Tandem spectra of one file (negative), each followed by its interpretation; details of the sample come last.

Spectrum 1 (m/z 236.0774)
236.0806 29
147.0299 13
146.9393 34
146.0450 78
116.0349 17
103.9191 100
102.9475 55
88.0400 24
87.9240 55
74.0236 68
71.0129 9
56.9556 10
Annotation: Composition C8H14NO7-; not identified further. This scan alone may not settle the call. Some main peaks are unassigned, so the spectrum may be mixed. The spectrum may be mixed. Observed at 1.8 min. Collision energy 40.

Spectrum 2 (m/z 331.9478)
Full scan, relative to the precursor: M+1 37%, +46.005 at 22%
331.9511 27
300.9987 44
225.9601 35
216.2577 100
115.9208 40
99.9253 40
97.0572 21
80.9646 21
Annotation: Reads as inorganic or metal-containing ion. This scan alone may not settle the call. Observed at 1.8 min. Collision energy 40.

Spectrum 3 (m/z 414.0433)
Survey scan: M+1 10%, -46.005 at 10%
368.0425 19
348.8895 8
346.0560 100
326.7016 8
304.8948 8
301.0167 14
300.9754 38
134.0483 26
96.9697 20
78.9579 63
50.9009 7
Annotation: Composition C11H14N5NaO9P-; not identified further. This ion alone may not settle the call. Observed at 1.8 min. Collision energy 40.

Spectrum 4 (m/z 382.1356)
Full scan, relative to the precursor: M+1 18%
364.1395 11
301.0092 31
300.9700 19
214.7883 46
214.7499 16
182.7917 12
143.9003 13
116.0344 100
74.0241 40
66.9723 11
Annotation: Composition C14H24NO11-; not identified further. This scan alone may not settle the call. Observed at 1.8 min. Collision energy 40.

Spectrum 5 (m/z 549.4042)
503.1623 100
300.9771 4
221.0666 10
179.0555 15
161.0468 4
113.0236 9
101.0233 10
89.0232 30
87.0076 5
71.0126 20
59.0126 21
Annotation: No confident match or formula. Observed at 1.8 min. Collision energy 40.

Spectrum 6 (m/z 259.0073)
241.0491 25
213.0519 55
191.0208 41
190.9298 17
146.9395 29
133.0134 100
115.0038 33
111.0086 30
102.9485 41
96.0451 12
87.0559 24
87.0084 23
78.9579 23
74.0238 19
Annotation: Best ion formula, uncertain: C7H8NaO9-. This ion alone may not settle the call. The spectrum may be mixed. Observed at 1.8 min. Collision energy 40.

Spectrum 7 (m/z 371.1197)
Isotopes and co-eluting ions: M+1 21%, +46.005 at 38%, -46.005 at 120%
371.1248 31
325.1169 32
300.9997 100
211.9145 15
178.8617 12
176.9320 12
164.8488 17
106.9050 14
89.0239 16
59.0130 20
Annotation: Best ion formula, uncertain: C13H23O12-. Some main peaks are unassigned, so the spectrum may be mixed. Observed at 1.8 min. Collision energy 40.

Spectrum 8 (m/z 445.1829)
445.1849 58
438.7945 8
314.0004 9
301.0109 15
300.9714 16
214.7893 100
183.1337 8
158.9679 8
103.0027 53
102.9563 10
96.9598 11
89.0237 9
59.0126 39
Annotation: No confident match or formula. The spectrum may be mixed. Observed at 1.8 min. Collision energy 40.

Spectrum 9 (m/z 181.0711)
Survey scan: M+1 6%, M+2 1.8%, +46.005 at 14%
181.0712 100 (C6H13O6- precursor)
166.0267 9
163.0606 14 (C6H11O5- (H2O lost))
152.9168 25
136.9827 59
136.9090 9
119.0337 10 (C4H7O4- (C2H6O2 lost))
112.9846 15
101.0232 47 (C4H5O3- (C2H8O3 lost))
92.9927 26
92.9188 11
89.0233 41 (C3H5O3- (C3H8O3 lost))
71.0127 37 (C3H3O2-)
59.0126 34 (C2H3O2-)
Annotation: [M-H]- of C6H14O6; probably Mannitol, OCC(O)C(O)C(O)C(O)CO or a near isomer. Class: Organooxygen compounds. Observed at 1.8 min. Collision energy 40.
Candidates for C6H14O6 [M-H]-, with the chance of each: Mannitol, OCC(O)C(O)C(O)C(O)CO, p=0.84; something else, p=0.16

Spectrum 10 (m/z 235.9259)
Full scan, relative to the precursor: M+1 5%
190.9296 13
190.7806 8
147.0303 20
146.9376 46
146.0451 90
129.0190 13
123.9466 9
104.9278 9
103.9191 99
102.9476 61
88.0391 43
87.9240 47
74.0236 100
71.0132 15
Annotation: Reads as inorganic or metal-containing ion. This scan alone may not settle the call. Observed at 1.8 min. Collision energy 40.

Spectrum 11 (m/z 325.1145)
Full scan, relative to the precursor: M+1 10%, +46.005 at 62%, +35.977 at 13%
325.1133 100 (C12H21O10- precursor)
179.0577 28
177.7977 10
173.9544 11
124.0071 13
119.0350 18 (C4H7O4-)
113.0242 21 (C5H5O3-)
101.0240 21 (C4H5O3-)
89.0233 49 (C3H5O3-)
73.0865 10
71.0134 30 (C3H3O2-)
59.0128 46 (C2H3O2-)
Annotation: Tentatively CC1OC(OC2OC(CO)C(O)C(O)C2O)C(O)C(O)C1O or a related isomer (C12H22O10, [M-H]-). Class: Organooxygen compounds. Observed at 1.8 min. Collision energy 40.
Candidates for C12H22O10 [M-H]-, with the chance of each: CC1OC(OC2OC(CO)C(O)C(O)C2O)C(O)C(O)C1O, p=0.34; OCC1OC(OC2C(CO)OCC(O)C2O)C(O)C(O)C1O, p=0.04; beta-Glcp-(1->3)-Fucp, CC1OC(O)C(O)C(OC2OC(CO)C(O)C(O)C2O)C1O, p=0.04; something else, p=0.58

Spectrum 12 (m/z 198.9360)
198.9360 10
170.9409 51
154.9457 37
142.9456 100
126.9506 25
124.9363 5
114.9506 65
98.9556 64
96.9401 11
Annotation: Reads as inorganic or metal-containing ion. Observed at 1.8 min. Collision energy 40.

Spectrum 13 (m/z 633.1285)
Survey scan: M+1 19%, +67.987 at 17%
481.2841 24
336.8065 28
300.9786 100 (C3H10O14P-)
278.6953 20
64.9651 21
Annotation: Best ion formula, uncertain: C18H34O22P-. Observed at 1.8 min. Collision energy 40.

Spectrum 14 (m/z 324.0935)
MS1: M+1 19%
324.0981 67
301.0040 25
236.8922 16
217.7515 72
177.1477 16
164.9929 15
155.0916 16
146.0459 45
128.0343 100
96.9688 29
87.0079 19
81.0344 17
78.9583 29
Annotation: No annotation. Observed at 1.8 min. Collision energy 40.

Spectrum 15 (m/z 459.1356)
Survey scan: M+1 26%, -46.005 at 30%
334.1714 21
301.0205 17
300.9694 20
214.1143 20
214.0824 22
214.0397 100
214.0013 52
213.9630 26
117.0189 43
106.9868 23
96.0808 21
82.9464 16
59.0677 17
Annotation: Not annotated. Observed at 1.8 min. Collision energy 40.

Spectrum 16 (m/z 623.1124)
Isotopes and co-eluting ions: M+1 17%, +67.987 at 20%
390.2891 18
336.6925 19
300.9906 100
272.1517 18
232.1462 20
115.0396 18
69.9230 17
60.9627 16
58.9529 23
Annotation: No confident match or formula. Observed at 1.8 min. Collision energy 40.

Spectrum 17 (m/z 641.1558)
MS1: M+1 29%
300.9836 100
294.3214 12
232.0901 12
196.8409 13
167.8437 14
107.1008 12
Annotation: Best ion formula, uncertain: C22H34NaO20-. This ion alone may not settle the call. Observed at 1.8 min. Collision energy 40.

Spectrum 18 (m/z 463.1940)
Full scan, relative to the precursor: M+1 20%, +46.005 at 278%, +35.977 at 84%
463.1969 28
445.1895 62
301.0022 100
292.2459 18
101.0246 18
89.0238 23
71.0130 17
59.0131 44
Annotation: Unassigned. Observed at 1.8 min. Collision energy 40.

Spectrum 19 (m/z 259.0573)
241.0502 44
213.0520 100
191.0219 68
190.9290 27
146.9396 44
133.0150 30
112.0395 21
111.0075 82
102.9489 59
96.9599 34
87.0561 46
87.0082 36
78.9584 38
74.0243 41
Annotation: No annotation. The spectrum may be mixed. Observed at 1.8 min. Collision energy 40.

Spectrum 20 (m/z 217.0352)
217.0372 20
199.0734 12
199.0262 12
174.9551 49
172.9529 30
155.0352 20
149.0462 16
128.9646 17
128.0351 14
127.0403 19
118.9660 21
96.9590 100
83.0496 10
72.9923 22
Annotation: Best ion formula, uncertain: C8H9O7-. This ion alone may not settle the call. Some main peaks are unassigned, so the spectrum may be mixed. The spectrum may be mixed. Observed at 1.9 min. Collision energy 40.

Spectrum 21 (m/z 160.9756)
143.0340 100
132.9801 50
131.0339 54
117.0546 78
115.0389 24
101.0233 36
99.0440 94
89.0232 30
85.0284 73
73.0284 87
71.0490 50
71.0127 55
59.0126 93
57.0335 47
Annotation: Mass differences fit CO to 132.9801. The spectrum may be mixed. Observed at 1.9 min. Collision energy 40.

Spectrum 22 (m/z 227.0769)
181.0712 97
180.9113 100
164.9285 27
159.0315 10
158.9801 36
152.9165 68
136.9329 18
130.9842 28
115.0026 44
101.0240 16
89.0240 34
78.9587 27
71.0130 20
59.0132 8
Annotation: Composition C7H15O8-; not identified further. Some main peaks are unassigned, so the spectrum may be mixed. The spectrum may be mixed. Observed at 1.9 min. Collision energy 40.

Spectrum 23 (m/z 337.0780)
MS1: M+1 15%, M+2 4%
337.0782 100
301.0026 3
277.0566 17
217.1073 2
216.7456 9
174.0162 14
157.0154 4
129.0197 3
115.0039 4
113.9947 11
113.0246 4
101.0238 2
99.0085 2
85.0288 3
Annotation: Unknown. Observed at 1.9 min. Collision energy 40.

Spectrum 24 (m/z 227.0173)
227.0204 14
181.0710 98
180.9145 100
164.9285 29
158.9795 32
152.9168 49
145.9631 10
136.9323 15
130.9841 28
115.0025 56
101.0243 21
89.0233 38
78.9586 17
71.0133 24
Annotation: Composition C7H8NaO7-; not identified further. This ion alone may not settle the call. Some main peaks are unassigned, so the spectrum may be mixed. The spectrum may be mixed. Observed at 1.9 min. Collision energy 40.

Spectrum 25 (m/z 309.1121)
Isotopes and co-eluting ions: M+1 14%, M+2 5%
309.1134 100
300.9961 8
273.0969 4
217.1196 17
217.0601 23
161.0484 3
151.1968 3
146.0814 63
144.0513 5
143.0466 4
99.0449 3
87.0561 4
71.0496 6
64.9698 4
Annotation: Tentative formulas, best first: C13H18N4O3P- (56% of fragment height). Observed at 1.9 min. Collision energy 40.

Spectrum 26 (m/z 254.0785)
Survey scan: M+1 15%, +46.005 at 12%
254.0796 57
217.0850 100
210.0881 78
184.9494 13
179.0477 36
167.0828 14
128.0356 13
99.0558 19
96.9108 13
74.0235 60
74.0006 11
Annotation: Mass differences fit CO2 to 210.0881. Observed at 1.9 min. Collision energy 40.

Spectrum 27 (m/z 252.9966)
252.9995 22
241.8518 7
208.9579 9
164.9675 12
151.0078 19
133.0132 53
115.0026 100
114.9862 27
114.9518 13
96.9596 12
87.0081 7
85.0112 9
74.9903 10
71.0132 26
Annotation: Tentative formulas, best first: C6H9N2O5S2- (73% of fragment height). The spectrum may be mixed. Observed at 1.9 min. Collision energy 40.

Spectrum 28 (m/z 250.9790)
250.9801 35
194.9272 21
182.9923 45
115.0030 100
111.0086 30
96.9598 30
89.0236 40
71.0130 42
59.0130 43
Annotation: Not annotated. The spectrum may be mixed. Observed at 1.9 min. Collision energy 40.

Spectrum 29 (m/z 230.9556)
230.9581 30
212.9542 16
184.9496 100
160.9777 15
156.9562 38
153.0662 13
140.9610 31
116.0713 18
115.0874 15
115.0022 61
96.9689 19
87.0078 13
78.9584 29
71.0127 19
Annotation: Mass differences fit CH2O2 to 184.9496. The spectrum may be mixed. Observed at 1.9 min. Collision energy 40.

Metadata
Organism: Triticum aestivum
Acquired on: Thermo Q Exactive HF-X Orbitrap
Preparation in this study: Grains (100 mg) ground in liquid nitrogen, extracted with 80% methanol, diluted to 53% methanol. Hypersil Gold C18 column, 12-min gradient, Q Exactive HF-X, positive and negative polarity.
Strain: Zhengmai 7698
Material: grain
Method: negative polarity, C18
Extract: 80% methanol
Run details: sample source: wheat grains
Title: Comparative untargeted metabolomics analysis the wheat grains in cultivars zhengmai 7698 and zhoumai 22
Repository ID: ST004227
